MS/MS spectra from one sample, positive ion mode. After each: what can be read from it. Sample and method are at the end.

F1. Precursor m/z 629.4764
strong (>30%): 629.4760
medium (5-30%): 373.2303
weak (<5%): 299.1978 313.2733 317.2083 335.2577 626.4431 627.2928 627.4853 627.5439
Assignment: Ion formula probably C37H66NaO6+. This scan alone may not settle the call. RT = 12.4 min

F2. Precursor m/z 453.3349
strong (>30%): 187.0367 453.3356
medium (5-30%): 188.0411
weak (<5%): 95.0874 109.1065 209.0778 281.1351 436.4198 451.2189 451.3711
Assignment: Ion formula probably C30H45O3+. The call may need more than this one scan. RT = 12.6 min

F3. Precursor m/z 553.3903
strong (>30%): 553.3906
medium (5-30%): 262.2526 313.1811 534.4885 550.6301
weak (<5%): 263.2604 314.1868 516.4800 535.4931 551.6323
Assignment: Ion formula C30H58NaO5S+; adduct and structure open. This ion alone may not settle the call. RT = 12.6 min

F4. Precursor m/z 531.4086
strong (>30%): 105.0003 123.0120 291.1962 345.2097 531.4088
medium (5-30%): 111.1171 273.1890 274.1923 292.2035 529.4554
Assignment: Likely CCCCCCCCCCCCOC(=O)CCSCCC(=O)OCCCCCCC(O)CCCCC or a close isomer (C30H58O5S, [M+H]+). Class: Carboxylic acids and derivatives. Estimated probability 0.89. RT = 12.6 min.
Possible structures for C30H58O5S [M+H]+ (probability): Didodecyl 3,3'-sulphinylbispropionate, CCCCCCCCCCCCOC(=O)CC[S+]([O-])CCC(=O)OCCCCCCCCCCCC (0.21); CCCCCCCCCCCCOC(=O)CCSCCC(=O)OCCCCCCC(O)CCCCC (0.12); none of these (0.67)

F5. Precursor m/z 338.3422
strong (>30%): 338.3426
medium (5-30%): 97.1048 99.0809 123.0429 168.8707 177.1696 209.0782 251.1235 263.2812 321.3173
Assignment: Ion formula C22H44NO+; adduct and structure open. This scan alone may not settle the call. RT = 12.5 min

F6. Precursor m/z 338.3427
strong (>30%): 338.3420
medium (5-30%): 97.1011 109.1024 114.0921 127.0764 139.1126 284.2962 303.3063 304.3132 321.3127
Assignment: Probably FA 22:1 amide, C22H43NO, as [M+H]+. RT = 12.6 min

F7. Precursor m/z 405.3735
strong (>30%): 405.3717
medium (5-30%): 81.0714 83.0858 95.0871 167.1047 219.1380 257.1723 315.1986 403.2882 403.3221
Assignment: Ion formula probably C27H49O2+. This scan alone may not settle the call. Some main peaks are unassigned, so the spectrum may be mixed. RT = 12.4 min

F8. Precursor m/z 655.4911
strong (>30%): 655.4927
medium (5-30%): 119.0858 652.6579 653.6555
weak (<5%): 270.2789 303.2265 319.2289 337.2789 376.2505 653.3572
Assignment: Ion formula probably C39H68NaO6+. The call may need more than this one scan. RT = 12.3 min

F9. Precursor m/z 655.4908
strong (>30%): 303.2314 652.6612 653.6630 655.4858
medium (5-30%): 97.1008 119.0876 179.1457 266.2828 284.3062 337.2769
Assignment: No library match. No formula scored well. Fragments with one fitting formula: 97.1008 C7H13+. RT = 12.3 min

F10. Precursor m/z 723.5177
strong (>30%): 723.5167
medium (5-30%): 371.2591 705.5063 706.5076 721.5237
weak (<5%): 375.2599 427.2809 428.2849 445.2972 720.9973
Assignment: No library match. No formula scored well. Precursor loses H2O to 705.5063. RT = 12.4 min

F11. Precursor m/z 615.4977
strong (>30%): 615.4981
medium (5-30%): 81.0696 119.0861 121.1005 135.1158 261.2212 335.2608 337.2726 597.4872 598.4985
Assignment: Ion formula C39H67O5+; adduct and structure open. RT = 12.3 min

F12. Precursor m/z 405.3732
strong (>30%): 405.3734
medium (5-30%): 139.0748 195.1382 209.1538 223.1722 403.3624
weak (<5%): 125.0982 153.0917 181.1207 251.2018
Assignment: Ion formula probably C27H49O2+. RT = 12.5 min

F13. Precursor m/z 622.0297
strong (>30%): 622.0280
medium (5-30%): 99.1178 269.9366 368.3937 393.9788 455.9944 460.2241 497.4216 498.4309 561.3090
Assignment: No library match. No formula scored well. RT = 12.3 min

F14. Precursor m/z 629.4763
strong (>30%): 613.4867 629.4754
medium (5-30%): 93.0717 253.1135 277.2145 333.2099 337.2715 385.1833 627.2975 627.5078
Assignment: Ion formula probably C37H66NaO6+. This scan alone may not settle the call. RT = 12.5 min

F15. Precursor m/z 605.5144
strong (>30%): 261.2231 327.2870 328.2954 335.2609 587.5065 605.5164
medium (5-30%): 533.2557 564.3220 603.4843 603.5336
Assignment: Ion formula C38H69O5+; adduct and structure open. RT = 12.3 min

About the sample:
Species: Citrus sinensis
MS platform: maXis 4G
Preparation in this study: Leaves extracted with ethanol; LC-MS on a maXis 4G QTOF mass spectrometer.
Material: leaf
Method: maXis 4G LC-MS
Extract: ethanol
Dataset: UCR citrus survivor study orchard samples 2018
